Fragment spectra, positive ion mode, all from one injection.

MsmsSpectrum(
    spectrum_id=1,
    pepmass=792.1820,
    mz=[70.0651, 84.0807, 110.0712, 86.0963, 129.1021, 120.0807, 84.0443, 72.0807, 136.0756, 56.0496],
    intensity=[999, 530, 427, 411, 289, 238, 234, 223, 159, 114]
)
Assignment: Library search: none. Formula: undetermined. Low-mass fragments fit 136.0756 C8H10NO+, 110.0712 C5H8N3+, 86.0963 C5H12N+, 84.0807 C5H10N+, 84.0443 C4H6NO+, 72.0807 C4H10N+, 70.0651 C4H8N+, 56.0496 C3H6N+. Possible markers: 136.0756 (tyrosine immonium), 110.0712 (histidine immonium), 86.0963 (leucine or isoleucine immonium). tR 4.9 min.

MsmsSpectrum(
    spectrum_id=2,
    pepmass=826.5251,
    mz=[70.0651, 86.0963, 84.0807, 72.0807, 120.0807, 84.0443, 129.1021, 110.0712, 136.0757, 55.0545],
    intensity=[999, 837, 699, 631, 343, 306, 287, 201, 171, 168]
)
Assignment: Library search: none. Formula: undetermined. Low-mass fragments fit 136.0757 C8H10NO+, 110.0712 C5H8N3+, 86.0963 C5H12N+, 84.0807 C5H10N+, 84.0443 C4H6NO+, 72.0807 C4H10N+, 70.0651 C4H8N+, 55.0545 C4H7+. Possible markers: 136.0757 (tyrosine immonium), 110.0712 (histidine immonium), 86.0963 (leucine or isoleucine immonium). tR 4.9 min.

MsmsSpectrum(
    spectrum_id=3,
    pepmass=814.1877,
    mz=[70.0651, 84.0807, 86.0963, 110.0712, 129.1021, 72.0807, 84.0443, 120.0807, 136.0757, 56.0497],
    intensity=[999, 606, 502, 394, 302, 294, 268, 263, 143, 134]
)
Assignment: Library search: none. Formula: undetermined. Low-mass fragments fit 136.0757 C8H10NO+, 110.0712 C5H8N3+, 86.0963 C5H12N+, 84.0807 C5H10N+, 84.0443 C4H6NO+, 72.0807 C4H10N+, 70.0651 C4H8N+, 56.0497 C3H6N+. Possible markers: 110.0712 (histidine immonium), 86.0963 (leucine or isoleucine immonium), 84.0807 (lysine or pipecolate immonium). tR 4.9 min.

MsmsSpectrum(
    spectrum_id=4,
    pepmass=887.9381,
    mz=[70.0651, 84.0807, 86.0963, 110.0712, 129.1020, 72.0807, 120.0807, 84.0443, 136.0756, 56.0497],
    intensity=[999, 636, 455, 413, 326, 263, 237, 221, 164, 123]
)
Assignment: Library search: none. Formula: undetermined. Low-mass fragments fit 136.0756 C8H10NO+, 110.0712 C5H8N3+, 86.0963 C5H12N+, 84.0807 C5H10N+, 84.0443 C4H6NO+, 72.0807 C4H10N+, 70.0651 C4H8N+, 56.0497 C3H6N+. Possible markers: 136.0756 (tyrosine immonium), 110.0712 (histidine immonium), 86.0963 (leucine or isoleucine immonium). tR 4.9 min.

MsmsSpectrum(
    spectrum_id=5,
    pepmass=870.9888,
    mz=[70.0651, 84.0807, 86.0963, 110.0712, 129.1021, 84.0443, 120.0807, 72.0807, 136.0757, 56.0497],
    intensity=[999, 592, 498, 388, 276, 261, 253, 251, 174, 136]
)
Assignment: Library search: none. Formula: undetermined. Low-mass fragments fit 136.0757 C8H10NO+, 110.0712 C5H8N3+, 86.0963 C5H12N+, 84.0807 C5H10N+, 84.0443 C4H6NO+, 72.0807 C4H10N+, 70.0651 C4H8N+, 56.0497 C3H6N+. Possible markers: 136.0757 (tyrosine immonium), 110.0712 (histidine immonium), 86.0963 (leucine or isoleucine immonium). tR 4.9 min.

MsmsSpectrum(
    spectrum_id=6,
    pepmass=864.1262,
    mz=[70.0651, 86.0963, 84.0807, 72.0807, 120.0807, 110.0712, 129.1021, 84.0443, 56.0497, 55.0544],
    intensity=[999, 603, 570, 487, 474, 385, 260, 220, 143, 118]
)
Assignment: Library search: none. Formula: undetermined. Low-mass fragments fit 110.0712 C5H8N3+, 86.0963 C5H12N+, 84.0807 C5H10N+, 84.0443 C4H6NO+, 72.0807 C4H10N+, 70.0651 C4H8N+, 56.0497 C3H6N+, 55.0544 C4H7+. Possible markers: 110.0712 (histidine immonium), 86.0963 (leucine or isoleucine immonium), 84.0807 (lysine or pipecolate immonium). tR 4.9 min.

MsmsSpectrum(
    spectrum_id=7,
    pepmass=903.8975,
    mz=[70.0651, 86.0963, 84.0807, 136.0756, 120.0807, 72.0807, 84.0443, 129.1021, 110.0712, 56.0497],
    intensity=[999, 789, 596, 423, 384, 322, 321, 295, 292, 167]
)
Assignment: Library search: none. Formula: undetermined. Low-mass fragments fit 136.0756 C8H10NO+, 110.0712 C5H8N3+, 86.0963 C5H12N+, 84.0807 C5H10N+, 84.0443 C4H6NO+, 72.0807 C4H10N+, 70.0651 C4H8N+, 56.0497 C3H6N+. Possible markers: 136.0756 (tyrosine immonium), 110.0712 (histidine immonium), 86.0963 (leucine or isoleucine immonium). tR 4.9 min.

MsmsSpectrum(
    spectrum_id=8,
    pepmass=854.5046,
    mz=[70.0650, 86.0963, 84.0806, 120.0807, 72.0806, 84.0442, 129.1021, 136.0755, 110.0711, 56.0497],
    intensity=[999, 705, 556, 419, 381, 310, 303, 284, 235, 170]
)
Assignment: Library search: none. Formula: undetermined. Low-mass fragments fit 136.0755 C8H10NO+, 110.0711 C5H8N3+, 86.0963 C5H12N+, 84.0806 C5H10N+, 84.0442 C4H6NO+, 72.0806 C4H10N+, 70.0650 C4H8N+, 56.0497 C3H6N+. Possible markers: 136.0755 (tyrosine immonium), 110.0711 (histidine immonium), 86.0963 (leucine or isoleucine immonium). tR 4.9 min.

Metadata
Sample origin: Mus musculus
Instrument: Q Exactive
Study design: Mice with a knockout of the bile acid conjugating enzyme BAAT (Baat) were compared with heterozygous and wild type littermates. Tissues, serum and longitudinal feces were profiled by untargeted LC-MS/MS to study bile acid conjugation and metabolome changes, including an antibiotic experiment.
This injection: material: liver; genotype: wild type; extract: 70% methanol
Project: BAAT knockout mouse metabolome
Accession: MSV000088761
